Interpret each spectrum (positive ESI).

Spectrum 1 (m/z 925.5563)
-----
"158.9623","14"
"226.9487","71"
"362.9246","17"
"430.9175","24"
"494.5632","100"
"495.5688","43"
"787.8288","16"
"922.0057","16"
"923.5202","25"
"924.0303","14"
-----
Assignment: Best ion formula, uncertain: C55H74N4NaO7+. Another ion of the same compound would help confirm this. RT = 705 s

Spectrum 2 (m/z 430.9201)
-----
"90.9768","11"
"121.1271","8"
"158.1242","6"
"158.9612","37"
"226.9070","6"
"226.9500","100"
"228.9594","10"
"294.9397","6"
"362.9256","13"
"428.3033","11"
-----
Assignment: Reads as inorganic or metal-containing ion. RT = 710 s

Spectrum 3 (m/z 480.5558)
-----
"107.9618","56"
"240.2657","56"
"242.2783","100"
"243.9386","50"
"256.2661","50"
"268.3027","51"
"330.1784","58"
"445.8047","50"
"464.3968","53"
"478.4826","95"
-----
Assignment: Best ion formula, uncertain: C33H70N+. This scan alone may not settle the call. RT = 710 s

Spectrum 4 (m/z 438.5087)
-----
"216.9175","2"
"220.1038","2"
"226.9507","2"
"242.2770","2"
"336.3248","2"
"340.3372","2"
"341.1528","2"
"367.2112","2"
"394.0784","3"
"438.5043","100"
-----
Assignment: Best ion formula, uncertain: C30H64N+. This scan alone may not settle the call. RT = 713 s

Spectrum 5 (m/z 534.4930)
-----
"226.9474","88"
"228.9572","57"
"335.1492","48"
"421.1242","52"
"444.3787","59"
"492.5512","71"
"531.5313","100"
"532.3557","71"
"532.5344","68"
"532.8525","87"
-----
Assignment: Best ion formula, uncertain: C34H64NO3+. This scan alone may not settle the call. Much of the strong signal is not assigned to this ion. RT = 733 s

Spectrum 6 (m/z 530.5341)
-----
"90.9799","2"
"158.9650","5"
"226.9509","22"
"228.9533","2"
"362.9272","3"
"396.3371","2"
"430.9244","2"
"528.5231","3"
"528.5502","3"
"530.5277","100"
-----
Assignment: Reads as inorganic or metal-containing ion. This scan alone may not settle the call. RT = 745 s

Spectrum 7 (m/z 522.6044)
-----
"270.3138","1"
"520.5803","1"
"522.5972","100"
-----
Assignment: Reads as inorganic or metal-containing ion. This scan alone may not settle the call. RT = 747 s

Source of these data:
Species: Cyanobacteria
Acquired on: maXis
Preparation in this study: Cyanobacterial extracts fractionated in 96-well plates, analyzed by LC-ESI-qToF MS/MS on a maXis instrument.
Method: LC-ESI-qToF MS/MS, maXis
Title: Cyanobacteria
